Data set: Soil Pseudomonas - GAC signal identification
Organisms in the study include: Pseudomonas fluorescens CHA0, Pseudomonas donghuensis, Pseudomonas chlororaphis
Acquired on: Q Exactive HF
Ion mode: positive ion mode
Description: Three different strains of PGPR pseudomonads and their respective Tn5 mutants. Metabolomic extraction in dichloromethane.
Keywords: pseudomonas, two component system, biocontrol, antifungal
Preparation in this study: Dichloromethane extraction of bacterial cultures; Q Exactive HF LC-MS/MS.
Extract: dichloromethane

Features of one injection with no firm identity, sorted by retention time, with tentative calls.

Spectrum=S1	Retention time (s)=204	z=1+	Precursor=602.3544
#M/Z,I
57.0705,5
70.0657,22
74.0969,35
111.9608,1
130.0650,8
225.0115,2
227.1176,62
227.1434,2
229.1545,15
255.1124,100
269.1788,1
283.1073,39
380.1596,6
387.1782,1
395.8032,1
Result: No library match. No formula scored well. Low-mass fragments fit 130.0650 C9H8N+, 74.0969 C4H12N+, 70.0657 C4H8N+.

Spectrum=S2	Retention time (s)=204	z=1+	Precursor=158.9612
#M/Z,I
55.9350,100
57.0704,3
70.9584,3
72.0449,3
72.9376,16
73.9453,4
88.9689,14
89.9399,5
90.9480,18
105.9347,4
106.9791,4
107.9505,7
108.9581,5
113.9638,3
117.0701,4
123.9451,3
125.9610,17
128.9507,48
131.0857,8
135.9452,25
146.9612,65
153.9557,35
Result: Reads as inorganic or metal-containing ion.

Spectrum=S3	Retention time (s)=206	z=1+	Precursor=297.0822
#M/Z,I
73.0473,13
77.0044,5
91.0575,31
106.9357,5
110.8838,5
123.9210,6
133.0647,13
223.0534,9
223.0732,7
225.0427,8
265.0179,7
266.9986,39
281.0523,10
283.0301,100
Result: Likely iron adduct ion: FeC10H25O4S+.

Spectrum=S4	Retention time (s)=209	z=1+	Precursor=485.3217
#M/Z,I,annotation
59.0499,1,
67.0547,1,
76.0762,9,C3H10NO+
81.0703,9,C6H9+
84.0448,1,
84.0811,8,C5H10N+
95.0857,1,
116.1071,100,C6H14NO+
123.1168,20,C9H15+
142.1225,4,C8H16NO+
198.1854,3,
438.3230,1,
485.3213,10,C25H45N2O7+ precursor
Result: Best ion formula, uncertain: C25H45N2O7+.

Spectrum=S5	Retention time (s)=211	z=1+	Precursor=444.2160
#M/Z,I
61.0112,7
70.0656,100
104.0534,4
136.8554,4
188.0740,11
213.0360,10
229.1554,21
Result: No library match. Tentative formulas, best first: C20H34N3O6S+ 0.47. Low-mass fragments fit 70.0656 C4H8N+.

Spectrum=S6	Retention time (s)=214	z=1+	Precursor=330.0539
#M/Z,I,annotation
129.9957,10,C4H4NO2S+
141.0119,35,C5H5N2OS+ (C10H7NO3 lost)
144.0442,100,C9H6NO+ (piece *C(=O)c1c[nH]c2ccccc12)
163.8763,4,
169.0061,7,C6H5N2O2S+ (C9H7NO2 lost)
187.0168,7,C6H7N2O3S+ (piece *c1nc(C(=O)NCC(=O)O)cs1)
219.0471,17,C12H11O2S+ (C3HN3O2 lost)
273.0332,12,C13H9N2O3S+ (C2H3NO lost)
303.3357,7,
Result: Likely Indolokine A3, O=C(O)CNC(=O)c1csc(C(=O)c2c[nH]c3ccccc23)n1 (C15H11N3O4S, [M+H]+). Class: Carboxylic acids and derivatives.
Candidates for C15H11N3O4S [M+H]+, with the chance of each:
  Indolokine A3, O=C(O)CNC(=O)c1csc(C(=O)c2c[nH]c3ccccc23)n1: 74%
  not listed: 26%

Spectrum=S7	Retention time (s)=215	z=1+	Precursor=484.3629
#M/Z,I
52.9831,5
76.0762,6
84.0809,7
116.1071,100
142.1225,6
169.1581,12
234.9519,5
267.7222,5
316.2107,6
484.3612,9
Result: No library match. Tentative formulas, best first: C27H50NO6+ 0.72. Under C27H50NO6+: assigned ions: 169.1581 C11H21O+, 142.1225 C8H16NO+, 116.1071 C6H14NO+, 84.0809 C5H10N+, 76.0762 C3H10NO+.

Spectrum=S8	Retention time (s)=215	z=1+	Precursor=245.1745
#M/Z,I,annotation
55.0549,2,
57.0341,100,C3H5O+ (C10H20O3 lost)
61.0290,21,C2H5O2+ (C11H20O2 lost)
69.0704,20,C5H9+ (C8H16O4 lost)
70.0657,6,
75.0445,3,
83.0859,2,
93.0698,1,
97.0652,1,
98.0602,2,
107.0858,1,
111.1170,2,
117.0547,86,C5H9O3+ (C8H16O lost)
120.0809,7,
135.1169,2,
153.1273,1,
154.0734,1,
218.8380,1,
245.1732,1,C13H25O4+ precursor
Result: Likely formula C13H24O4 ([M+H]+, ion C13H25O4+).

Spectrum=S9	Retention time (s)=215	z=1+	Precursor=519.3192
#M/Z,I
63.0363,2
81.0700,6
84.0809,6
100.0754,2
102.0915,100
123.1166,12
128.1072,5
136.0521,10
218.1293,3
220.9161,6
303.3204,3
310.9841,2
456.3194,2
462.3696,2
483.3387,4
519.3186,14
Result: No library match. Tentative formulas, best first: C25H48N2O7P+ 0.51. The first would be C25H47N2O7P as [M+H]+. Under C25H48N2O7P+: main product ions: 128.1072 C7H14NO+, 123.1166 C9H15+, 102.0915 C5H12NO+, 84.0809 C5H10N+, 81.0700 C6H9+.

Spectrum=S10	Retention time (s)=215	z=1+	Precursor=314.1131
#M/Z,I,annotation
74.0969,3,
84.0813,4,
89.9425,3,
123.1167,21,
167.0615,4,
185.0708,100,C11H9N2O+ (C5H7NO3 lost)
213.0424,4,
213.0655,96,C12H9N2O2+ (C4H7NO2 lost)
225.0063,6,
250.0974,23,C15H12N3O+ (CH2O2 + H2O lost)
268.1073,58,
270.0887,5,C14H12N3O3+ (C2H4O lost)
296.1038,18,C16H14N3O3+ (H2O lost)
314.1126,23,C16H16N3O4+ precursor
Result: Tentatively CC(O)C(NC(=O)c1cc2c(cn1)[nH]c1ccccc12)C(=O)O (C16H15N3O4, [M+H]+).
Candidates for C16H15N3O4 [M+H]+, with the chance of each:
  CC(O)C(NC(=O)c1cc2c(cn1)[nH]c1ccccc12)C(=O)O: 64%
  not listed: 36%

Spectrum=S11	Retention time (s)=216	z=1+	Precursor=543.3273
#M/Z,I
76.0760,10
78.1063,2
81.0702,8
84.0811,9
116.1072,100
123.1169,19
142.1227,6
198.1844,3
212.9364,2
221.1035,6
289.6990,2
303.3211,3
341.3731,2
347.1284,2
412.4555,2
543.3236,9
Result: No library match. Tentative formulas, best first: C27H47N2O9+ 0.45. Low-mass fragments fit 142.1227 C8H16NO+, 123.1169 C9H15+, 116.1072 C6H14NO+, 84.0811 C5H10N+, 81.0702 C6H9+, 76.0760 C3H10NO+.

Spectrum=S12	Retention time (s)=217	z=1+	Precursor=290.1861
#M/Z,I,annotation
204.0756,4,
247.1313,13,C13H17N3O2+•
248.1391,71,C13H18N3O2+ (C3H6 lost)
262.1910,4,C15H24N3O+ (CO lost)
290.1857,100,C16H24N3O2+ precursor
Result: Likely formula C16H23N3O2 ([M+H]+, ion C16H24N3O2+).

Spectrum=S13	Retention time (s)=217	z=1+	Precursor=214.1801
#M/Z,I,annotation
53.0393,11,C4H5+ (C8H19NO2 lost)
55.0548,8,C4H7+ (C8H17NO2 lost)
57.0704,9,C4H9+ (C8H15NO2 lost)
67.0548,24,C5H7+ (C7H17NO2 lost)
69.0703,20,C5H9+ (C7H15NO2 lost)
79.0548,8,C6H7+ (C6H17NO2 lost)
81.0702,49,C6H9+ (C6H15NO2 lost)
83.0857,21,C6H11+ (C6H13NO2 lost)
85.0655,7,C5H9O+ (C7H15NO lost)
95.0494,21,C6H7O+ (C6H17NO lost)
95.0858,100,C7H11+ (C5H13NO2 lost)
97.0648,7,C6H9O+ (C6H15NO lost)
105.0444,7,
109.1015,22,C8H13+ (C4H11NO2 lost)
119.0857,10,C9H11+ (C3H13NO2 lost)
133.1001,7,
135.1169,7,C10H15+ (C2H9NO2 lost)
137.1322,9,C10H17+ (C2H7NO2 lost)
141.0003,53,
158.0271,21,
161.1326,29,C12H17+ (2 H2O + NH3 lost)
179.1426,17,C12H19O+ (H2O + NH3 lost)
Result: Likely formula C12H20O2 ([M+NH4]+, ion C12H24NO2+).

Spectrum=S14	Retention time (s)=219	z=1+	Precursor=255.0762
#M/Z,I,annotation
54.0347,3,
57.8961,3,
83.0679,3,
181.0766,11,C12H9N2+ (C2H2O3 lost)
222.8486,4,
227.0812,100,C13H11N2O2+ (CO lost)
227.1067,4,
255.0761,54,C14H11N2O3+ precursor
Result: Likely formula C14H10N2O3 ([M+H]+, ion C14H11N2O3+).

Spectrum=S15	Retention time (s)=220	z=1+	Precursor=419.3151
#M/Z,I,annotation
57.0705,39,C4H9+
68.0775,7,
71.0861,100,C5H11+
85.1015,51,C6H13+
149.0231,83,C8H5O3+
303.3433,6,
Result: Likely formula C26H42O4 ([M+H]+, ion C26H43O4+). Class: Benzene and substituted derivatives.
Candidates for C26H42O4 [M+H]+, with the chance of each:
  Diisononyl phthalate, CC(C)CCCCCCOC(=O)c1ccccc1C(=O)OCCCCCCC(C)C: 30%
  Bis(3,5,5-trimethylhexyl) phthalate, CC(CCOC(=O)c1ccccc1C(=O)OCCC(C)CC(C)(C)C)CC(C)(C)C: 5%
  bis(2,4-dimethylheptyl) benzene-1,2-dicarboxylate, CCCC(C)CC(C)COC(=O)c1ccccc1C(=O)OCC(C)CC(C)CCC: 3%
  not listed: 62%

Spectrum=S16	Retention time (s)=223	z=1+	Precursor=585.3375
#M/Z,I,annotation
55.0549,3,
56.0501,3,
57.0705,3,
67.0547,4,
81.0704,28,C6H9+
84.0449,7,C4H6NO+
84.0813,13,C5H10N+
95.0859,6,C7H11+
99.0446,8,C5H7O2+
102.0917,11,C5H12NO+
115.0390,14,C5H7O3+
123.1169,64,C9H15+
145.0492,9,C6H9O4+
159.0651,32,C7H11O4+
176.0913,4,
202.1071,34,C9H16NO4+
216.1229,100,C10H18NO4+
242.1379,4,
324.2165,15,C18H30NO4+
331.1853,3,
371.2174,36,C18H31N2O6+
585.3390,12,C29H49N2O10+ precursor
Result: Best ion formula, uncertain: C29H49N2O10+.

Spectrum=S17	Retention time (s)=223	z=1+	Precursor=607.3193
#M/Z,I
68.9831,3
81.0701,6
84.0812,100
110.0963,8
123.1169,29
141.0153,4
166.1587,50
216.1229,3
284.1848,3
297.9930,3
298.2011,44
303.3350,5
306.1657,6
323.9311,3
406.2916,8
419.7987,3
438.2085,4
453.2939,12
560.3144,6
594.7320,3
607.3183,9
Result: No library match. No formula scored well. Low-mass fragments fit 123.1169 C9H15+, 110.0963 C7H12N+, 84.0812 C5H10N+, 81.0701 C6H9+.

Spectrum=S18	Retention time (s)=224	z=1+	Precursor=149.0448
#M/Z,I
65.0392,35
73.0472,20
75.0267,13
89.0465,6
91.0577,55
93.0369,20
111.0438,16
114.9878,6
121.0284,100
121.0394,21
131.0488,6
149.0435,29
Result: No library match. No formula scored well. Low-mass fragments fit 121.0394 C6H5N2O+.

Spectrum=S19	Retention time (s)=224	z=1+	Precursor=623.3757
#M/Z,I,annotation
70.0657,100,C4H8N+
225.0260,8,C7H5N4O5+
229.1538,44,
282.1446,12,C13H20N3O4+
566.0787,6,
Result: Best ion formula, uncertain: C30H51N6O8+.

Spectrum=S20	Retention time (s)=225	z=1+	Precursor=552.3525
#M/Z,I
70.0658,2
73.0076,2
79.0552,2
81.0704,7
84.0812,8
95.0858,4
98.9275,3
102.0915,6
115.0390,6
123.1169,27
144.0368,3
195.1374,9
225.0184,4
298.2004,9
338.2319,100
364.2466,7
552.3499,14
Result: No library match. No formula scored well. Low-mass fragments fit 123.1169 C9H15+, 115.0390 C5H7O3+, 102.0915 C5H12NO+, 84.0812 C5H10N+, 81.0704 C6H9+.

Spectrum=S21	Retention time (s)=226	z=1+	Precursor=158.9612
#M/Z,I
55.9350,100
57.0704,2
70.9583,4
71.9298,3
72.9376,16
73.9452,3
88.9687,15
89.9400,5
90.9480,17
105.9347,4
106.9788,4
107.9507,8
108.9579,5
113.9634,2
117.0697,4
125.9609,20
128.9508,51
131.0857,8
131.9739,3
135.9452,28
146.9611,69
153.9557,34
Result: Reads as inorganic or metal-containing ion.

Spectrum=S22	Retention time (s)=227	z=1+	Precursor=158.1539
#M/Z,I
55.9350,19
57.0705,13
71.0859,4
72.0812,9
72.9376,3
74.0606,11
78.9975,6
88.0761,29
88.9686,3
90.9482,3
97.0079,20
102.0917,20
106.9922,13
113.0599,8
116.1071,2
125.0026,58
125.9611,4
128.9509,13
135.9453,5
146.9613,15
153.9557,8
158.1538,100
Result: Likely formula C9H19NO ([M+H]+, ion C9H20NO+).
